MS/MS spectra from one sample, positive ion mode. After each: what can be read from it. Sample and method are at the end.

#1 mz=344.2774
67.0539 10 C5H7+
71.0851 53 C5H11+
81.0694 11 C6H9+
83.0850 12 C6H11+
93.0693 10 C7H9+
95.0848 8 C7H11+
97.1005 36 C7H13+
99.0798 79 C6H11O+
107.0848 19 C8H11+
121.1004 8 C9H13+
125.0954 60 C8H13O+
135.0797 15 C9H11O+
135.1161 10 C10H15+
139.0747 8 C8H11O2+
145.1001 8 C11H13+ (C8H25NO4 lost)
151.1109 19 C10H15O+ (C9H23NO3 lost)
153.0899 16 C9H13O2+ (C10H25NO2 lost)
161.1316 12 C12H17+ (C7H21NO4 lost)
163.1107 12 C11H15O+ (C8H23NO3 lost)
171.1002 7 C9H15O3+ (C10H23NO lost)
179.1419 10 C12H19O+ (C7H19NO3 lost)
203.1264 73 C10H19O4+ (C9H19N lost)
241.1935 10 C18H25+ (CH13NO4 lost)
259.2039 16 C18H27O+ (CH11NO3 lost)
277.2145 61 C18H29O2+ (CH9NO2 lost)
291.2298 20 C19H31O2+ (2 H2O + NH3 lost)
309.2403 30 C19H33O3+ (H2O + NH3 lost)
327.0760 100
Result: Ion C19H38NO4+, likely [M+NH4]+ of C19H34O4; structure open. Class: Fatty Acyls. Confidence 0.89. Elutes at 582 s.

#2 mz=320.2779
57.0698 11 C4H9+
67.0540 10 C5H7+
69.0695 26 C5H9+
81.0695 19 C6H9+
83.0850 19 C6H11+
93.0694 11 C7H9+
95.0850 23 C7H11+
97.1007 18 C7H13+
107.0848 11 C8H11+
109.1006 22 C8H13+
111.1161 14 C8H15+
119.0850 10 C9H11+
123.1164 10 C9H15+ (C8H23NO4 lost)
133.1001 11 C10H13+ (C7H25NO4 lost)
135.1162 10 C10H15+ (C7H23NO4 lost)
147.1158 10 C11H15+ (C6H23NO4 lost)
151.1105 10 C10H15O+ (C7H23NO3 lost)
162.0905 17
217.1937 24 C16H25+ (CH13NO4 lost)
235.2042 27 C16H27O+ (CH11NO3 lost)
253.2146 15 C16H29O2+ (CH9NO2 lost)
260.1995 12
271.2250 17 C16H31O3+ (CH7NO lost)
288.1594 39
288.1946 100
288.2298 11
289.1771 10
302.2115 16
Result: Ion C17H38NO4+, likely [M+NH4]+ of C17H34O4; structure open. Confidence 0.91. Elutes at 572 s.

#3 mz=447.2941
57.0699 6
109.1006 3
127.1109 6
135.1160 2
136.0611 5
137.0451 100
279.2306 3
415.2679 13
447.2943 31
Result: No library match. Formula candidates: C24H39N4O4+ (score 0.83, explains 94%). Top candidate: [M+H]+ of C24H38N4O4. If C24H39N4O4+: peaks explained: 415.2679 C23H35N4O3+, 137.0451 C5H5N4O+, 127.1109 C8H15O+, 57.0699 C4H9+. Mass differences fit CH4O to 415.2679. Elutes at 570 s.

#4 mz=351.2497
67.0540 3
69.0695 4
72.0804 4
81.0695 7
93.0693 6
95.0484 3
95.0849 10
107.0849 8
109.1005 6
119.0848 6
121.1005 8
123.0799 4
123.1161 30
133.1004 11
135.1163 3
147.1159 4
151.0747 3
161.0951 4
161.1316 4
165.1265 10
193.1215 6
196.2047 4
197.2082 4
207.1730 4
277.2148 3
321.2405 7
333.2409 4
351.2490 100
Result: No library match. No formula scored well. Fragments with one fitting formula: 151.0747 C9H11O2+, 147.1159 C11H15+, 135.1163 C10H15+, 133.1004 C10H13+, 123.1161 C9H15+, 123.0799 C8H11O+, 121.1005 C9H13+, 119.0848 C9H11+, 109.1005 C8H13+, 107.0849 C8H11+, 95.0849 C7H11+, 95.0484 C6H7O+, 93.0693 C7H9+, 81.0695 C6H9+, 72.0804 C4H10N+, 69.0695 C5H9+, 67.0540 C5H7+. Elutes at 589 s.

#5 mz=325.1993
55.0543 14 C4H7+
57.0699 20 C4H9+
67.0540 20 C5H7+
71.0852 16 C5H11+
81.0694 23 C6H9+
83.0851 22 C6H11+
85.0643 25 C5H9O+
93.0694 17 C7H9+
95.0849 17 C7H11+
97.1006 25 C7H13+
99.0799 20 C6H11O+
107.0849 22 C8H11+
109.1006 25 C8H13+
121.1004 17 C9H13+
125.0954 37 C8H13O+
133.1005 11 C10H13+ (C8H16O5 lost)
139.1110 20 C9H15O+ (C9H14O4 lost)
149.0952 12 C10H13O+ (C8H16O4 lost)
151.1107 11 C10H15O+ (C8H14O4 lost)
163.1108 24 C11H15O+ (C7H14O4 lost)
203.1266 13 C10H19O4+ (C8H10O lost)
209.1160 100 C12H17O3+ (C6H12O2 lost)
237.1107 98 C13H17O4+ (C5H12O lost)
269.1371 23 C14H21O5+ (C4H8 lost)
275.1992 58
293.1739 13 C17H25O4+ (CH4O lost)
293.2089 73
307.2250 16
Result: Best ion formula, uncertain: C18H29O5+. Confidence 0.79. Elutes at 572 s.

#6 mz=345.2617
67.0539 36 C5H7+
69.0696 49 C5H9+
71.0852 38 C5H11+
81.0694 65 C6H9+
83.0850 36 C6H11+
85.1007 57 C6H13+
93.0693 41 C7H9+
95.0850 77 C7H11+
97.1006 38 C7H13+
99.0799 63 C6H11O+
107.0849 36 C8H11+
109.1006 34 C8H13+
113.0954 100 C7H13O+
121.1005 87 C9H13+
123.1162 23 C9H15+
125.0954 27 C8H13O+
133.1004 30 C10H13+
139.1110 60 C9H15O+
147.1160 42 C11H15+ (C8H22O5 lost)
149.0954 32 C10H13O+ (C9H24O4 lost)
165.1264 42 C11H17O+ (C8H20O4 lost)
185.1161 26 C10H17O3+ (C9H20O2 lost)
217.1421 31 C11H21O4+ (C8H16O lost)
271.2253 37 C16H31O3+ (C3H6O2 lost)
277.2148 80 C18H29O2+ (CH8O3 lost)
295.2251 38 C18H31O3+ (CH6O2 lost)
309.2405 61 C19H33O3+ (2 H2O lost)
327.2513 53 C19H35O4+ (H2O lost)
Result: Tentatively the lipid FA 18:1;O3 methyl ester (C19H36O5, [M+H]+). Confidence 0.53. Elutes at 570 s.

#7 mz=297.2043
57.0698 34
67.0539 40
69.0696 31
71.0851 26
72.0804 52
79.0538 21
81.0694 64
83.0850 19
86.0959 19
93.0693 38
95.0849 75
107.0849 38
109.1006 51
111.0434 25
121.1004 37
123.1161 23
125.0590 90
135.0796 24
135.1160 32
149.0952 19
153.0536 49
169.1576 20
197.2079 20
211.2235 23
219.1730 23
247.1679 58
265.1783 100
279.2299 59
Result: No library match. No formula scored well. Mass differences fit CH4O to 265.1783. Fragments with one fitting formula: 169.1576 C11H21O+, 153.0536 C8H9O3+, 149.0952 C10H13O+, 135.1160 C10H15+, 135.0796 C9H11O+, 125.0590 C7H9O2+, 123.1161 C9H15+, 121.1004 C9H13+, 111.0434 C6H7O2+, 109.1006 C8H13+, 107.0849 C8H11+, 95.0849 C7H11+, 93.0693 C7H9+, 86.0959 C5H12N+, 83.0850 C6H11+, 81.0694 C6H9+, 79.0538 C6H7+, 72.0804 C4H10N+, 71.0851 C5H11+, 69.0696 C5H9+, 67.0539 C5H7+, 57.0698 C4H9+. Elutes at 589 s.

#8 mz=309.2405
67.0539 65 C5H7+
69.0695 31 C5H9+
71.0851 48 C5H11+
79.0537 33 C6H7+
81.0694 54 C6H9+
83.0850 29 C6H11+
93.0693 55 C7H9+
95.0849 59 C7H11+
97.1006 30 C7H13+
99.0798 61 C6H11O+
107.0849 54 C8H11+
109.1006 51 C8H13+
119.0848 27 C9H11+ (C10H22O3 lost)
121.1005 37 C9H13+ (C10H20O3 lost)
125.0954 38 C8H13O+ (C11H20O2 lost)
135.0796 21 C9H11O+ (C10H22O2 lost)
135.1160 31 C10H15+ (C9H18O3 lost)
137.0954 42 C9H13O+ (C10H20O2 lost)
139.1110 25 C9H15O+ (C10H18O2 lost)
151.1109 39 C10H15O+ (C9H18O2 lost)
161.1316 20 C12H17+ (C7H16O3 lost)
165.0900 64 C10H13O2+ (C9H20O lost)
171.1004 21 C9H15O3+ (C10H18 lost)
193.1212 27 C12H17O2+ (C7H16O lost)
245.1885 22 C17H25O+ (C2H8O2 lost)
277.2146 90 C18H29O2+ (CH4O lost)
291.1941 100
309.2406 49 C19H33O3+ precursor
Result: The ion is C19H33O3+. Confidence 1.00. Elutes at 582 s.

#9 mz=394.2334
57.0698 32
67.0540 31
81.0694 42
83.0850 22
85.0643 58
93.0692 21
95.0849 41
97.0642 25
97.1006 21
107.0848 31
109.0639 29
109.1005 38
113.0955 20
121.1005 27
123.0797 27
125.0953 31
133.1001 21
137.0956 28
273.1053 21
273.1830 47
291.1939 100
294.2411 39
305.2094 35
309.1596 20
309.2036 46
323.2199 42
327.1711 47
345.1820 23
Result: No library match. No formula scored well. Fragments with one fitting formula: 137.0956 C9H13O+, 133.1001 C10H13+, 125.0953 C8H13O+, 123.0797 C8H11O+, 121.1005 C9H13+, 113.0955 C7H13O+, 109.1005 C8H13+, 109.0639 C7H9O+, 107.0848 C8H11+, 97.1006 C7H13+, 97.0642 C6H9O+, 95.0849 C7H11+, 93.0692 C7H9+, 85.0643 C5H9O+, 83.0850 C6H11+, 81.0694 C6H9+, 67.0540 C5H7+, 57.0698 C4H9+. Elutes at 573 s.

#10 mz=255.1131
57.0698 4 C4H9+ (C10H11ClO2 lost)
69.0695 5 C5H9+ (C9H11ClO2 lost)
71.0852 2 C5H11+ (C9H9ClO2 lost)
81.0694 5 C6H9+ (C8H11ClO2 lost)
83.0851 4 C6H11+ (C8H9ClO2 lost)
93.0694 3 C7H9+ (C7H11ClO2 lost)
95.0851 5 C7H11+ (C7H9ClO2 lost)
97.1007 2 C7H13+ (C7H7ClO2 lost)
107.0851 3 C8H11+ (C6H9ClO2 lost)
109.1007 3 C8H13+ (C6H7ClO2 lost)
118.9890 2 C4H4ClO2+ (C10H16 lost)
119.0849 2 C9H11+ (C5H9ClO2 lost)
121.1004 12 C9H13+ (C5H7ClO2 lost)
130.1582 9
135.1162 2 C10H15+ (C4H5ClO2 lost)
145.1006 2 C11H13+ (C3H7ClO2 lost)
149.1316 2 C11H17+ (C3H3ClO2 lost)
159.1158 9 C12H15+ (C2H5ClO2 lost)
160.1237 8 C12H16+•
163.1109 2 C11H15O+ (C3H5ClO lost)
167.0611 9 C10H12Cl+ (C4H8O2 lost)
177.1265 3 C12H17O+ (C2H3ClO lost)
185.0353 6 C9H10ClO2+ (C5H10 lost)
195.0924 42 C12H16Cl+ (C2H4O2 lost)
201.1268 2 C14H17O+ (H3ClO lost)
219.1366 4 C14H19O2+ (HCl lost)
237.1045 2
255.1132 100 C14H20ClO2+ precursor
Result: Best ion formula, uncertain: C14H20ClO2+. Confidence 0.89. Elutes at 586 s.

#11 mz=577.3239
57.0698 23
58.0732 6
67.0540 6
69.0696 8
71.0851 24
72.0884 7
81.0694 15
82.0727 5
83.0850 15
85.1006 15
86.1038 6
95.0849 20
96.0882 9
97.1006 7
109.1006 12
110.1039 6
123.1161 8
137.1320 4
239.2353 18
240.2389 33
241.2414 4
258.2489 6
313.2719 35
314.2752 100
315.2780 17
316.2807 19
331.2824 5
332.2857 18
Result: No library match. No formula scored well. Fragments with one fitting formula: 123.1161 C9H15+, 109.1006 C8H13+, 97.1006 C7H13+, 95.0849 C7H11+, 85.1006 C6H13+, 83.0850 C6H11+, 81.0694 C6H9+, 71.0851 C5H11+, 69.0696 C5H9+, 67.0540 C5H7+, 57.0698 C4H9+. Elutes at 583 s.

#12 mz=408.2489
67.0539 8 C5H7+
79.0537 6 C6H7+
81.0695 22 C6H9+
93.0693 9 C7H9+
95.0486 26 C6H7O+
95.0849 7 C7H11+
97.0642 6 C6H9O+
105.0695 6 C8H9+
107.0849 7 C8H11+
109.0641 9 C7H9O+
119.0848 7 C9H11+
121.1005 11 C9H13+
123.0796 7 C8H11O+
131.0846 8 C10H11+
133.1005 8 C10H13+
135.1161 9 C10H15+
145.1004 11 C11H13+
147.1159 7 C11H15+
149.0952 7 C10H13O+
157.1001 6 C12H13+
163.1109 16 C11H15O+
193.1213 11 C12H17O2+
255.1724 6
263.1033 6 C12H20ClO4+ (C8H19NO lost)
273.1834 24
305.2096 15
309.1592 13 C18H26ClO2+ (C2H13NO3 lost)
341.1859 100 C19H30ClO3+ (CH9NO2 lost)
Result: Best ion formula, uncertain: C20H39ClNO5+. Confidence 0.67. Elutes at 570 s.

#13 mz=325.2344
55.0542 8 C4H7+
57.0699 11 C4H9+
67.0540 16 C5H7+
71.0851 10 C5H11+
81.0695 17 C6H9+
83.0850 14 C6H11+
85.0643 11 C5H9O+
93.0694 12 C7H9+
95.0850 16 C7H11+
97.1007 16 C7H13+
99.0798 14 C6H11O+
107.0850 15 C8H11+
109.1006 26 C8H13+
121.1006 12 C9H13+
125.0954 21 C8H13O+
139.1109 9 C9H15O+ (C10H18O3 lost)
147.1159 8 C11H15+ (C8H18O4 lost)
149.0952 10 C10H13O+ (C9H20O3 lost)
163.1109 15 C11H15O+ (C8H18O3 lost)
193.1217 10 C12H17O2+ (C7H16O2 lost)
209.1161 45 C12H17O3+ (C7H16O lost)
237.1107 41
257.1890 8 C18H25O+ (CH8O3 lost)
269.1370 11
275.1992 33 C18H27O2+ (CH6O2 lost)
293.2093 42 C18H29O3+ (CH4O lost)
307.2249 11 C19H31O3+ (H2O lost)
325.2336 100 C19H33O4+ precursor
Result: Ion C19H33O4+, likely [M+H]+ of C19H32O4; structure open. Confidence 0.77. Elutes at 571 s.

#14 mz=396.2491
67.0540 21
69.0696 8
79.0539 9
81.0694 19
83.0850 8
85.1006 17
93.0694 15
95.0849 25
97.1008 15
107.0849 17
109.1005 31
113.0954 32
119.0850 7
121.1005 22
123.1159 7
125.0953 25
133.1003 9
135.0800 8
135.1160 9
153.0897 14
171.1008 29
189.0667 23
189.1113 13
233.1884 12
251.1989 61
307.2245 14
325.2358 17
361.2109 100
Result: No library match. Formula candidates: C18H39NO6P+ (score 0.60, explains 100%). Top candidate: [M+H]+ of C18H38NO6P. If C18H39NO6P+: peaks explained: 361.2109 C18H34O5P+, 251.1989 C16H27O2+, 233.1884 C16H25O+, 189.0667 C8H14O3P+, 171.1008 C9H15O3+, 153.0897 C9H13O2+, 135.1160 C10H15+, 135.0800 C9H11O+, 133.1003 C10H13+, 125.0953 C8H13O+, 123.1159 C9H15+, 121.1005 C9H13+, 119.0850 C9H11+, 113.0954 C7H13O+, 109.1005 C8H13+, 107.0849 C8H11+, 97.1008 C7H13+, 95.0849 C7H11+, 93.0694 C7H9+, 85.1006 C6H13+, 83.0850 C6H11+, 81.0694 C6H9+, 79.0539 C6H7+, 69.0696 C5H9+, 67.0540 C5H7+. Elutes at 579 s.

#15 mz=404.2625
55.0543 10 C4H7+
67.0540 9 C5H7+
79.0538 7 C6H7+
81.0694 12 C6H9+
83.0850 30 C6H11+
93.0692 11 C7H9+
95.0850 15 C7H11+
97.1006 30 C7H13+
107.0848 21 C8H11+
109.1005 27 C8H13+
111.0798 20 C7H11O+
121.1005 10 C9H13+
125.0954 68 C8H13O+
133.1005 8 C10H13+
135.0796 21 C9H11O+
139.0746 16 C8H11O2+
153.0900 36 C9H13O2+
155.1055 18 C9H15O2+
157.0853 12 C8H13O3+
171.1010 7 C9H15O3+
173.1165 20 C9H17O3+
185.1163 25 C10H17O3+
187.1316 13 C10H19O3+
189.1110 61 C9H17O4+
203.1265 100 C10H19O4+
333.2772 9
355.2091 12 C19H31O6+ (CH7NO lost)
368.2476 10
Result: Ion C20H38NO7+, likely [M+NH4]+ of C20H34O7; structure open. Confidence 0.85. Elutes at 577 s.
Ranked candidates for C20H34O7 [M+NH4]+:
  10-(9-carboxynonanoyloxy)-10-oxodecanoic acid, O=C(O)CCCCCCCCC(=O)OC(=O)CCCCCCCCC(=O)O (7%)
  COC(=O)CCCCCCCC(=O)OC(=O)CCCCCCCC(=O)OC (in silico) (3%)
  other (90%)

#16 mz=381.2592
67.0540 9 C5H7+
69.0696 7 C5H9+
71.0853 5 C5H11+
81.0694 13 C6H9+
83.0851 6 C6H11+
85.0645 5 C5H9O+
93.0694 8 C7H9+
95.0849 15 C7H11+
97.1006 7 C7H13+
99.0800 7 C6H11O+
105.0696 4 C8H9+
107.0848 11 C8H11+
109.1005 13 C8H13+
119.0851 5 C9H11+
121.1004 8 C9H13+
125.0953 12 C8H13O+
133.1004 12 C10H13+
135.0800 5 C9H11O+
135.1159 13 C10H15+
161.0949 11 C11H13O+
179.1056 53 C11H15O2+
189.1112 7 C9H17O4+ (C11H21NaO lost)
203.1266 8 C10H19O4+ (C10H19NaO lost)
217.1940 5
235.2056 5
349.2000 5
367.2106 5
381.2607 100 C20H38NaO5+ precursor
Result: Ion C20H38NaO5+, likely [M+Na]+ of C20H38O5; structure open. This ion alone may not settle the call. Confidence 0.71. Elutes at 573 s.

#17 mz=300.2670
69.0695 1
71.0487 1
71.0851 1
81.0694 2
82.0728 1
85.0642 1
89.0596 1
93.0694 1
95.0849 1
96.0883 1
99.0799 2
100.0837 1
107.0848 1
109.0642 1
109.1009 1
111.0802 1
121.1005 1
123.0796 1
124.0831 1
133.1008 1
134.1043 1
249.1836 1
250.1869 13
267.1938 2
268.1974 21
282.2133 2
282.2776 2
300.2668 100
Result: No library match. No formula scored well. Fragments with one fitting formula: 99.0799 C6H11O+, 95.0849 C7H11+, 81.0694 C6H9+. Elutes at 577 s.

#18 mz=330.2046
57.0699 5 C4H9+
67.0539 6 C5H7+
69.0696 6 C5H9+
71.0851 5 C5H11+
81.0694 11 C6H9+
83.0849 6 C6H11+
91.0534 5 C7H7+
93.0693 5 C7H9+
95.0849 13 C7H11+
97.1006 5 C7H13+
99.0798 4
107.0847 5 C8H11+
109.1005 7 C8H13+
119.0847 5 C9H11+
121.1003 7 C9H13+
125.0951 4
127.1109 4 C8H15O+
133.1004 6 C10H13+ (C10H15NO3 lost)
135.1157 5 C10H15+ (C10H13NO3 lost)
137.0954 4 C9H13O+ (C11H15NO2 lost)
147.1161 5 C11H15+ (C9H13NO3 lost)
151.1105 3
242.1887 9 C17H24N+ (C3H4O3 lost)
263.1991 9 C17H27O2+ (C3HNO lost)
270.1836 100 C18H24NO+ (C2H4O2 lost)
277.2147 13
295.2250 21
330.2044 24 C20H28NO3+ precursor
Result: Ion C20H28NO3+, likely [M+H]+ of C20H27NO3; structure open. Confidence 0.82. Elutes at 580 s.

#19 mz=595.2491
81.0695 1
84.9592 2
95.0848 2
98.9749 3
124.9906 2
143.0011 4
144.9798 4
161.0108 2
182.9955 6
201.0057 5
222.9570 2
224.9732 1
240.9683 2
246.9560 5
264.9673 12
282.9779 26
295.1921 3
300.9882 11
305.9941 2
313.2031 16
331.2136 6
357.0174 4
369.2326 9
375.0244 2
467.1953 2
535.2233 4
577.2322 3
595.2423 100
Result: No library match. No formula scored well. Fragments with one fitting formula: 95.0848 C7H11+, 81.0695 C6H9+. Elutes at 585 s.

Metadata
Listed for the study as a whole: environmental samples, Synechococcus
Instrument: Q Exactive Plus
Preparation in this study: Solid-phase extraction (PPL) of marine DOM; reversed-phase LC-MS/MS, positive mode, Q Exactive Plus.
Method: positive mode MS2, Q Exactive Plus
Material: algal extract
Project: DOM Inter-Laboratory-LCMS-2021-Lab030
